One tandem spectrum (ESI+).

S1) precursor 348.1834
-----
(122.0269, 100.0) C3H8NO2S+
(85.0285, 82.0) C4H5O2+
(95.0855, 42.7) C7H11+
(199.1152, 39.7) C11H19OS+
(121.0647, 39.1) C8H9O+
(81.0699, 38.6) C6H9+
(227.1637, 32.6) C13H23O3+
(259.1353, 25.8) C13H23O3S+ (loss of C3H7NO2)
(348.1819, 25.6) C16H30NO5S+ precursor
(93.0699, 24.4) C7H9+
-----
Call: Likely formula C16H29NO5S ([M+H]+, ion C16H30NO5S+). Eluted at 4.3 min.

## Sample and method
Source: Homo sapiens
Instrument: Q Exactive
Study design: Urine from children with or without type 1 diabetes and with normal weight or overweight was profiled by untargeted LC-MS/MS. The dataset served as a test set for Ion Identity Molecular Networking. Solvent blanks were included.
Method: C18 RP-UHPLC, positive mode, Q Exactive
Material: urine
Title: IIN - Seed Urine Data
MassIVE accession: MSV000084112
